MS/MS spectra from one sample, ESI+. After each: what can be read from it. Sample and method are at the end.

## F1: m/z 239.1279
95.0861  26% = C7H11+
98.9847  100%
105.0704  23% = C8H9+
107.0860  22% = C8H11+
109.0652  23% = C7H9O+
119.0858  28% = C9H11+
123.0807  45%
127.0157  59%
133.1013  28% = C10H13+
137.0962  22% = C9H13O+
154.0499  66%
155.0457  39%
155.0529  44%
161.1326  24% = C12H17+ (loss of CH2O4)
165.0911  24% = C10H13O2+ (loss of C3H6O2)
175.1119  23% = C12H15O+ (loss of CH2O2 + H2O)
179.1068  37% = C11H15O2+ (loss of C2H4O2)
193.1226  34% = C12H17O2+ (loss of CH2O2)
203.1433  23%
221.1177  46% = C13H17O3+ (loss of H2O)
221.1531  42%
239.1257  28% = C13H19O4+ precursor
Best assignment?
The ion is C13H19O4+. Eluted at 380 s.

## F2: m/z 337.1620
81.0705  7% = C6H9+
83.0498  5% = C5H7O+
95.0497  7% = C6H7O+
95.0861  6% = C7H11+
97.0653  7% = C6H9O+
99.0445  12% = C5H7O2+
101.0601  9% = C5H9O2+
107.0859  6% = C8H11+
109.0653  8% = C7H9O+
111.0444  6% = C6H7O2+
113.0599  6% = C6H9O2+
119.0857  5% = C9H11+
123.0807  7%
125.0600  6% = C7H9O2+
139.0756  6% = C8H11O2+
151.0754  5% = C9H11O2+
175.1120  5% = C12H15O+
221.1168  9%
239.1278  7% = C13H19O4+ (loss of C3H7NaO2)
277.1423  6% = C14H22NaO4+ (loss of C2H4O2)
319.1533  10% = C16H24NaO5+ (loss of H2O)
337.1626  100% = C16H26NaO6+ precursor
Best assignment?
Tentative composition C16H26NaO6+. Eluted at 381 s.

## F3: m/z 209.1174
93.0704  44% = C7H9+
95.0860  38% = C7H11+
105.0703  26% = C8H9+
107.0860  66% = C8H11+
109.0653  46% = C7H9O+
121.0651  27% = C8H9O+ (loss of C4H8O2)
121.1015  51%
123.0808  27%
133.1014  27% = C10H13+ (loss of C2H4O3)
135.0806  34%
135.1169  29% = C10H15+ (loss of C2H2O3)
145.1013  34% = C11H13+ (loss of CH2O2 + H2O)
149.0963  66% = C10H13O+ (loss of C2H4O2)
149.1326  32%
151.0755  39% = C9H11O2+ (loss of C3H6O)
163.0755  31% = C10H11O2+ (loss of C2H6O)
163.1119  58% = C11H15O+ (loss of CH2O2)
167.1067  39% = C10H15O2+ (loss of C2H2O)
191.0704  100%
191.1067  66% = C12H15O2+ (loss of H2O)
191.1431  43%
209.1172  93% = C12H17O3+ precursor
What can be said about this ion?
The ion is C12H17O3+. Eluted at 381 s.

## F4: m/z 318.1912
81.0706  48% = C6H9+
85.0654  41% = C5H9O+
95.0497  39% = C6H7O+
95.0861  57% = C7H11+
97.0653  67% = C6H9O+
99.0446  85% = C5H7O2+
107.0859  45% = C8H11+
109.0651  48% = C7H9O+
109.1016  48% = C8H13+
111.0809  65% = C7H11O+
113.0601  94% = C6H9O2+
123.0808  43%
125.0600  40% = C7H9O2+
127.0756  51% = C7H11O2+
141.0911  49% = C8H13O2+
169.0861  42% = C9H13O3+
177.1277  42% = C12H17O+
205.1226  82% = C13H17O2+
223.1331  100% = C13H19O3+ (loss of C2H9NO3)
241.1436  66% = C13H21O4+ (loss of C2H7NO2)
265.1444  41% = C15H21O4+ (loss of 2 H2O + NH3)
283.1550  41% = C15H23O5+ (loss of H2O + NH3)
Best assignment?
Tentative composition C15H28NO6+. Eluted at 381 s.

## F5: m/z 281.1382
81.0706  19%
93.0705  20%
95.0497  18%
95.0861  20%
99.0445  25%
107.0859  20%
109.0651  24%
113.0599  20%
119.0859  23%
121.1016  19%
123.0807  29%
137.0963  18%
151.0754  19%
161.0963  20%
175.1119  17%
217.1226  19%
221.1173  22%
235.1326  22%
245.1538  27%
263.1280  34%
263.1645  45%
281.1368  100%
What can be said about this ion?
Neutral losses: H2O to 263.1280, CH2O2 to 235.1326, C2H4O2 to 221.1173, C6H10O5 to 119.0859. Small ions: 137.0963 C9H13O+, 119.0859 C9H11+, 113.0599 C6H9O2+, 109.0651 C7H9O+, 107.0859 C8H11+, 99.0445 C5H7O2+, 95.0861 C7H11+, 95.0497 C6H7O+, 93.0705 C7H9+, 81.0706 C6H9+. Formula: undetermined. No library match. Eluted at 383 s.

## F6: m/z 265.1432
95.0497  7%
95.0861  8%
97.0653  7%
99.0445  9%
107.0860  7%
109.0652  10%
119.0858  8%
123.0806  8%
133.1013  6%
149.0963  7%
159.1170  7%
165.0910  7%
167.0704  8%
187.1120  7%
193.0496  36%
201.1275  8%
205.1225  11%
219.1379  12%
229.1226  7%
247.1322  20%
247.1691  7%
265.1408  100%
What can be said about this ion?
Neutral losses: CH2O2 to 219.1379, C2H4O2 to 205.1225, CH2O2 + H2O to 201.1275, C6H10O4 to 119.0858. Small ions: 159.1170 C12H15+, 149.0963 C10H13O+, 133.1013 C10H13+, 119.0858 C9H11+, 109.0652 C7H9O+, 107.0860 C8H11+, 99.0445 C5H7O2+, 97.0653 C6H9O+, 95.0861 C7H11+, 95.0497 C6H7O+. Formula: undetermined. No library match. Eluted at 383 s.

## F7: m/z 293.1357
81.0705  6% = C6H9+
93.0703  6% = C7H9+
95.0497  8% = C6H7O+
95.0861  6% = C7H11+
97.0653  7% = C6H9O+
99.0446  13% = C5H7O2+
101.0602  14% = C5H9O2+
107.0860  7% = C8H11+
109.0651  8% = C7H9O+
111.0445  6% = C6H7O2+
111.0808  20% = C7H11O+
119.0859  7% = C9H11+
123.0808  8%
149.0962  7% = C10H13O+
151.0753  7% = C9H11O2+
167.1068  7% = C10H15O2+
177.0912  7% = C11H13O2+
195.1017  10% = C11H15O3+ (loss of C3H7NaO2)
213.1123  16% = C11H17O4+ (loss of C3H5NaO)
275.1282  6%
275.1638  12%
293.1365  100% = C14H22NaO5+ precursor
What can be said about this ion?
C14H22NaO5+; most likely C14H22O5 as [M+Na]+. No structure assigned. A better scan would help confirm this. Eluted at 384 s.

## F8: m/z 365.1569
81.0706  9% = C6H9+
93.0704  9% = C7H9+
95.0497  12% = C6H7O+
95.0860  9% = C7H11+
97.0653  14% = C6H9O+
99.0446  19% = C5H7O2+
107.0862  9% = C8H11+
109.0652  11% = C7H9O+
111.0445  9% = C6H7O2+
111.0809  9% = C7H11O+
113.0601  11% = C6H9O2+
115.0757  10% = C6H11O2+
123.0807  12%
125.0598  12% = C7H9O2+
127.0756  10% = C7H11O2+
135.0808  8%
151.0754  8% = C9H11O2+
207.1006  9% = C10H16NaO3+
261.1466  8% = C14H22NaO3+
305.1364  8% = C15H22NaO5+ (loss of C2H4O2)
347.1846  14%
365.1567  100% = C17H26NaO7+ precursor
Best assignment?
C17H26NaO7+; most likely C17H26O7 as [M+Na]+. No structure assigned. Eluted at 384 s.

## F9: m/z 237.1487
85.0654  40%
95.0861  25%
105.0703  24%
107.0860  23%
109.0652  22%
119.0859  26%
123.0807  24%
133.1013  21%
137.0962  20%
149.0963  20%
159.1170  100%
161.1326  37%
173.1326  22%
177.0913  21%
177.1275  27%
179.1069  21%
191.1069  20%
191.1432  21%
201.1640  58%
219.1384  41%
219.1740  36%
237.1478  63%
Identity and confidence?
Neutral losses: H2O to 219.1384, CH2O2 to 191.1432, C2H4O2 to 177.1275, CH2O2 + H2O to 173.1326. Small ions: 173.1326 C13H17+, 161.1326 C12H17+, 159.1170 C12H15+, 149.0963 C10H13O+, 137.0962 C9H13O+, 133.1013 C10H13+, 119.0859 C9H11+, 109.0652 C7H9O+, 107.0860 C8H11+, 105.0703 C8H9+, 95.0861 C7H11+, 85.0654 C5H9O+. Formula: undetermined. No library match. Eluted at 384 s.

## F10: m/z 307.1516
81.0705  3% = C6H9+
93.0704  3% = C7H9+
95.0497  3% = C6H7O+
95.0860  3% = C7H11+
97.0654  3% = C6H9O+
99.0445  8% = C5H7O2+
107.0859  3% = C8H11+
109.0652  5% = C7H9O+
111.0444  3% = C6H7O2+
113.0601  4% = C6H9O2+
121.1016  3%
123.0808  3%
135.0805  3%
149.0964  4% = C10H13O+
151.0754  3% = C9H11O2+
191.1067  5% = C12H15O2+
209.1178  6% = C12H17O3+ (loss of C3H7NaO2)
227.1273  4%
247.1321  3% = C13H20NaO3+ (loss of C2H4O2)
289.1425  5% = C15H22NaO4+ (loss of H2O)
289.1797  3%
307.1516  100% = C15H24NaO5+ precursor
What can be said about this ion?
C15H24NaO5+; most likely C15H24O5 as [M+Na]+. No structure assigned. Eluted at 385 s.

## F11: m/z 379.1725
81.0706  8% = C6H9+
85.0655  6% = C5H9O+
93.0704  7% = C7H9+
95.0497  10% = C6H7O+
95.0862  7% = C7H11+
97.0653  9% = C6H9O+
99.0446  19% = C5H7O2+
107.0860  8% = C8H11+
109.0654  10% = C7H9O+
111.0445  8% = C6H7O2+
111.0807  6% = C7H11O+
113.0601  10% = C6H9O2+
121.0648  7% = C8H9O+
123.0806  12%
125.0603  8% = C7H9O2+
127.0758  7% = C7H11O2+
151.0753  8% = C9H11O2+
191.1167  19%
210.1101  23%
263.1274  9%
319.1533  7% = C16H24NaO5+ (loss of C2H4O2)
379.1739  100% = C18H28NaO7+ precursor
What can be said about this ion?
Tentative composition C18H28NaO7+. Another ion of the same compound would help confirm this. Eluted at 385 s.

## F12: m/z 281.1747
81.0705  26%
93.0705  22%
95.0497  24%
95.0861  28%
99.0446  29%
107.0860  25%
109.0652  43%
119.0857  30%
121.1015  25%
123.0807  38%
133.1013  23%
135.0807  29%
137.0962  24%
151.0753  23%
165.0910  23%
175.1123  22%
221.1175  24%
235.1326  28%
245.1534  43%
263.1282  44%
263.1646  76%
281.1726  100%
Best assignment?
Neutral losses: H2O to 263.1646, 2 H2O to 245.1534, C2H6O to 235.1326. Small ions: 137.0962 C9H13O+, 133.1013 C10H13+, 119.0857 C9H11+, 109.0652 C7H9O+, 107.0860 C8H11+, 99.0446 C5H7O2+, 95.0861 C7H11+, 95.0497 C6H7O+, 93.0705 C7H9+, 81.0705 C6H9+. Formula: undetermined. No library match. Eluted at 389 s.

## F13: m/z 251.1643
81.0706  34% = C6H9+
95.0496  31% = C6H7O+
95.0861  39% = C7H11+
99.0445  40% = C5H7O2+
105.0704  33% = C8H9+
107.0859  48% = C8H11+
109.0652  41% = C7H9O+
119.0858  35% = C9H11+
123.0807  46%
133.1013  35% = C10H13+
135.0806  32%
145.1013  36% = C11H13+
147.1169  30% = C11H15+
149.0962  32% = C10H13O+
173.1324  44% = C13H17+ (loss of C2H6O3)
191.1068  36% = C12H15O2+ (loss of C3H8O)
191.1432  34% = C13H19O+ (loss of C2H4O2)
205.1223  40% = C13H17O2+ (loss of C2H6O)
215.1429  43% = C15H19O+ (loss of 2 H2O)
233.1176  54%
233.1537  99% = C15H21O2+ (loss of H2O)
251.1643  100% = C15H23O3+ precursor
What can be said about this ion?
C15H23O3+; most likely C15H22O3 as [M+H]+. No structure assigned. Eluted at 390 s.

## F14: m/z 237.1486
85.0654  43% = C5H9O+
93.0704  16% = C7H9+
95.0860  20% = C7H11+
105.0703  20% = C8H9+
107.0860  18% = C8H11+
109.0651  14% = C7H9O+
119.0858  26% = C9H11+
121.1014  18%
123.0807  18%
131.0857  14% = C10H11+
133.1013  17% = C10H13+
135.1169  14% = C10H15+
145.1013  16% = C11H13+ (loss of C3H8O3)
159.1169  100% = C12H15+ (loss of C2H6O3)
161.1325  32% = C12H17+ (loss of C2H4O3)
173.1325  16% = C13H17+ (loss of CH2O2 + H2O)
177.1275  21% = C12H17O+ (loss of C2H4O2)
191.1431  18% = C13H19O+ (loss of CH2O2)
201.1638  61%
219.1384  34% = C14H19O2+ (loss of H2O)
219.1740  33%
237.1480  54% = C14H21O3+ precursor
What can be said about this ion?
C14H21O3+; most likely C14H20O3 as [M+H]+. No structure assigned. Eluted at 391 s.

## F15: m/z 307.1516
93.0704  4% = C7H9+
95.0497  5% = C6H7O+
95.0860  4% = C7H11+
97.0653  4% = C6H9O+
99.0445  12% = C5H7O2+
109.0653  5% = C7H9O+
109.1016  3% = C8H13+
113.0602  4% = C6H9O2+
119.0856  3% = C9H11+
121.1015  3%
123.0806  4%
135.0806  4%
145.1013  3% = C11H13+
149.0962  4% = C10H13O+
151.0756  4% = C9H11O2+
163.1116  3% = C11H15O+
191.1067  8% = C12H15O2+
209.1175  7% = C12H17O3+ (loss of C3H7NaO2)
227.1279  6% = C12H19O4+ (loss of C3H5NaO)
289.1431  6% = C15H22NaO4+ (loss of H2O)
289.1797  4%
307.1520  100% = C15H24NaO5+ precursor
What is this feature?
C15H24NaO5+; most likely C15H24O5 as [M+Na]+. No structure assigned. Eluted at 391 s.

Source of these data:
Organism listed for the study: Lingulodinium
Acquired on: Q Exactive
Preparation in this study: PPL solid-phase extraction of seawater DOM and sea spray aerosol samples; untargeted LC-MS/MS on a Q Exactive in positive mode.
Run details: setting: coastal pier, red tide bloom; method: positive mode; material: sea spray aerosol (PPL extracted)
Title: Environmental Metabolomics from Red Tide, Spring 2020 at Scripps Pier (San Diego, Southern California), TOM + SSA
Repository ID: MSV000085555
